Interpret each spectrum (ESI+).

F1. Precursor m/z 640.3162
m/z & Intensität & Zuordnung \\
70.065 & 128 & C4H8N+ \\
84.044 & 46 & C4H6NO+ \\
89.060 & 36 & C4H9O2+ \\
116.071 & 78 & C5H10NO2+ \\
126.055 & 103 & C6H8NO2+ \\
138.055 & 104 & C7H8NO2+ \\
168.066 & 36 & C8H10NO3+ \\
204.087 & 45 & C8H14NO5+ \\
437.236 & 439 & C18H38NaO10+ \\
640.316 & 1000 & C26H51NNaO15+ precursor \\
Identity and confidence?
Ion C26H51NNaO15+, likely [M+Na]+ of C26H51NO15; structure open. This ion alone may not settle the call. Estimated probability 0.78. Retention time: 2.5 min.

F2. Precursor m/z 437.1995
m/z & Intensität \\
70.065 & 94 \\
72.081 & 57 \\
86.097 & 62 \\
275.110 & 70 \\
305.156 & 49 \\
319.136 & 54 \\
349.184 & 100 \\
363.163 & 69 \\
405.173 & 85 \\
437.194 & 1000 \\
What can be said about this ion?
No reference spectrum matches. Formula: undetermined. Losses from the precursor: CH4O to 405.173, C5H8O4 to 305.156. Fragments with one fitting formula: 86.097 C5H12N+, 72.081 C4H10N+, 70.065 C4H8N+. Possible markers: 86.097 (leucine or isoleucine immonium), 70.065 (proline immonium). Retention time: 2.5 min.

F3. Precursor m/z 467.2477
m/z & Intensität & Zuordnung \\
70.065 & 135 & C4H8N+ \\
72.081 & 73 & C4H10N+ \\
85.029 & 65 & C4H5O2+ \\
86.097 & 72 & C5H12N+ \\
126.055 & 43 & C6H8NO2+ \\
136.076 & 59 & C8H10NO+ \\
138.055 & 42 & C7H8NO2+ \\
408.192 & 49 &  \\
449.199 & 212 &  \\
467.247 & 1000 & C22H35N4O7+ precursor \\
What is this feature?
Tentative composition C22H35N4O7+. This scan alone may not settle the call. Estimated probability 0.67. Retention time: 2.5 min.

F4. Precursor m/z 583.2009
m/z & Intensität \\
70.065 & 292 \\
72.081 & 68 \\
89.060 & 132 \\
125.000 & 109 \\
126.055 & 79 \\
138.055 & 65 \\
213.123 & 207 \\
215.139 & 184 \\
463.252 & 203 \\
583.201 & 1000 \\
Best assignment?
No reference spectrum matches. Formula: undetermined. Fragments with one fitting formula: 138.055 C7H8NO2+, 126.055 C6H8NO2+, 89.060 C4H9O2+, 72.081 C4H10N+, 70.065 C4H8N+. Possible markers: 89.060 (polyethylene glycol unit), 70.065 (proline immonium). Retention time: 2.5 min.

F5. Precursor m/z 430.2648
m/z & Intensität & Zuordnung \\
70.065 & 228 &  \\
86.097 & 434 &  \\
87.044 & 619 & C4H7O2+ \\
89.060 & 1000 & C4H9O2+ \\
103.039 & 872 & C4H7O3+ \\
113.060 & 760 & C6H9O2+ \\
129.102 & 137 &  \\
131.070 & 144 & C6H11O3+ \\
133.086 & 480 &  \\
218.081 & 156 & C12H12NO3+ \\
What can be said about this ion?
Tentative composition C18H40NO10+. Estimated probability 0.83. Retention time: 2.5 min.

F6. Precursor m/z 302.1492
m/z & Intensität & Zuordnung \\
70.065 & 266 & C4H8N+ \\
86.097 & 183 & C5H12N+ \\
114.055 & 229 & C5H8NO2+ \\
116.071 & 206 & C5H10NO2+ \\
132.081 & 221 & C9H10N+ \\
142.123 & 489 & C8H16NO+ \\
143.118 & 237 & C7H15N2O+ \\
159.092 & 1000 & C10H11N2+ \\
170.060 & 275 & C11H8NO+ \\
285.123 & 478 & C16H17N2O3+ loss of NH3 \\
Which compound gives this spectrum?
[M+H]+ of C16H19N3O3; probably trp-pro, NC(Cc1c[nH]c2ccccc12)C(=O)N1CCCC1C(=O)O or a near isomer. Estimated probability 0.90. Retention time: 2.5 min.
Chance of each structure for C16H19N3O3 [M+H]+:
- trp-pro, NC(Cc1c[nH]c2ccccc12)C(=O)N1CCCC1C(=O)O (90%)
- other (10%)

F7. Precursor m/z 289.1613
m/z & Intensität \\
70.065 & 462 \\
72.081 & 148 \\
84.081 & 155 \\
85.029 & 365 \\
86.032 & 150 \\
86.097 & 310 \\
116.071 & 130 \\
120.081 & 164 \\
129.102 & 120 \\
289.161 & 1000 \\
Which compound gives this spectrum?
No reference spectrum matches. Formula: undetermined. Fragments with one fitting formula: 86.097 C5H12N+, 85.029 C4H5O2+, 84.081 C5H10N+, 72.081 C4H10N+, 70.065 C4H8N+. Possible markers: 86.097 (leucine or isoleucine immonium), 84.081 (lysine or pipecolate immonium), 70.065 (proline immonium). Retention time: 2.5 min.

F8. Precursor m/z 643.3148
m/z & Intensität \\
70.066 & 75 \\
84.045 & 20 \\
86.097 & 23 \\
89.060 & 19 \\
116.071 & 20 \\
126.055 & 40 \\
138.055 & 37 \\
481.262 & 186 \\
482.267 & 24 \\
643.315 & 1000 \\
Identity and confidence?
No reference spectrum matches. Formula: undetermined. Losses from the precursor: C6H10O5 to 481.262. Fragments with one fitting formula: 138.055 C7H8NO2+, 126.055 C6H8NO2+, 116.071 C5H10NO2+, 89.060 C4H9O2+, 86.097 C5H12N+, 84.045 C4H6NO+, 70.066 C4H8N+. Possible markers: 70.066 (proline immonium). Retention time: 2.6 min.

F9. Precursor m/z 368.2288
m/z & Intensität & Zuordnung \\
70.065 & 893 & C4H8N+ \\
86.097 & 287 & C5H12N+ \\
89.060 & 299 &  \\
103.039 & 254 & C4H7O3+ \\
110.071 & 1000 & C5H8N3+ \\
136.076 & 284 & C8H10NO+ \\
223.156 & 304 & C11H19N4O+ \\
227.105 & 298 &  \\
251.151 & 325 & C12H19N4O2+ \\
368.226 & 397 & C17H30N5O4+ precursor \\
Identity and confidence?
Tentative composition C17H30N5O4+. Estimated probability 0.83. Retention time: 2.6 min.
Chance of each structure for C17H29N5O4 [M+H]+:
- CCC(C)C(NC(=O)C(N)Cc1cnc[nH]1)C(=O)NC(C(=O)O)C(C)C (9%)
- CC(C)CC(N)C(=O)NC(Cc1cnc[nH]1)C(=O)NC(C(=O)O)C(C)C (7%)
- other (84%)

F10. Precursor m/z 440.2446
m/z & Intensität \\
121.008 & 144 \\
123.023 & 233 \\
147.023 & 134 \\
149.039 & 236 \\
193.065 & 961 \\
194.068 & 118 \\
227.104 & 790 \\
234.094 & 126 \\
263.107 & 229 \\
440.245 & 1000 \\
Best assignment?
Tentative composition C17H39NNaO10+. This ion alone may not settle the call. Retention time: 2.6 min.

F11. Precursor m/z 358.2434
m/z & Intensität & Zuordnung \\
59.050 & 717 & C3H7O+ \\
86.097 & 137 &  \\
87.044 & 80 & C4H7O2+ \\
89.060 & 778 & C4H9O2+ \\
103.075 & 1000 & C5H11O2+ \\
133.086 & 489 &  \\
144.102 & 85 &  \\
147.102 & 350 & C7H15O3+ \\
177.112 & 129 & C8H17O4+ \\
341.217 & 214 & C15H33O8+ loss of NH3 \\
Annotation?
[M+NH4]+ of C15H32O8, probably COCCOCCOCCOCCOCCOCCOCCO. Estimated probability 0.78. Retention time: 2.6 min.
Chance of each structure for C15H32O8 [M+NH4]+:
- COCCOCCOCCOCCOCCOCCOCCO (78%)
- other (22%)

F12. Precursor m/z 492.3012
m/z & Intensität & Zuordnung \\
70.065 & 219 &  \\
73.029 & 53 & C3H5O2+ \\
86.097 & 53 &  \\
87.044 & 1000 & C4H7O2+ \\
89.060 & 308 & C4H9O2+ \\
113.060 & 172 & C6H9O2+ \\
120.081 & 47 &  \\
131.070 & 117 & C6H11O3+ \\
133.086 & 158 &  \\
231.098 & 167 &  \\
Identity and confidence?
Tentative composition C20H46NO12+. Likely class: Organooxygen compounds. Estimated probability 0.68. Retention time: 2.6 min.

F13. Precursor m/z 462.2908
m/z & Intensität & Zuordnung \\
59.050 & 64 & C3H7O+ \\
70.065 & 73 &  \\
87.044 & 762 & C4H7O2+ \\
89.060 & 1000 & C4H9O2+ \\
103.039 & 82 & C4H7O3+ \\
131.070 & 202 & C6H11O3+ \\
133.086 & 605 &  \\
175.097 & 125 & C8H15O4+ \\
177.112 & 149 & C8H17O4+ \\
371.228 & 90 & C16H35O9+ loss of C3H9NO2 \\
What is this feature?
[M+NH4]+ of C19H40O11; a weak lead is OCCOCCOCCOCCOCCOCCOCCOCCOCCOCO or something close to it. Estimated probability 0.51. Retention time: 2.7 min.

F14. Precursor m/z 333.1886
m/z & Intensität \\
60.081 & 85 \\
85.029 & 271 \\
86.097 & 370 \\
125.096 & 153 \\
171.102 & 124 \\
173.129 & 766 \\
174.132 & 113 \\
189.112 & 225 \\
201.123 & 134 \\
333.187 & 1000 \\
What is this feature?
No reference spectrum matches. Formula: undetermined. Fragments with one fitting formula: 173.129 C8H17N2O2+, 125.096 C8H13O+, 86.097 C5H12N+, 85.029 C4H5O2+, 60.081 C3H10N+. Possible markers: 86.097 (leucine or isoleucine immonium), 85.029 (the acylcarnitine marker). Retention time: 2.7 min.

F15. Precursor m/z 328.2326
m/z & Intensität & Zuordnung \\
70.065 & 170 &  \\
72.081 & 114 &  \\
84.081 & 69 &  \\
85.029 & 79 & C4H5O2+ \\
86.097 & 172 &  \\
89.060 & 1000 & C4H9O2+ \\
133.086 & 656 &  \\
177.112 & 81 & C8H17O4+ \\
239.149 & 124 & C10H23O6+ loss of C4H11NO \\
311.206 & 86 & C14H31O7+ loss of NH3 \\
What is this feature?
Ion C14H34NO7+, likely [M+NH4]+ of C14H30O7; structure open. Estimated probability 0.88. Retention time: 2.7 min.
Chance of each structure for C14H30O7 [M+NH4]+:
- CCOCCOCCOCCOCCOCCOCCO (48%)
- CCC(O)COCCOCCOCCOCCOCCO (3%)
- other (49%)

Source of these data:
Species: Homo sapiens
MS platform: Q Exactive
Study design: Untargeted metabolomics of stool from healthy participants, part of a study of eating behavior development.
Method: C18 RP-UHPLC, Q Exactive, positive mode
Clinical group: healthy
Material: stool
Extract: ethanol-water (9:1)
Study: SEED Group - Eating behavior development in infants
Tags: Metabolomics
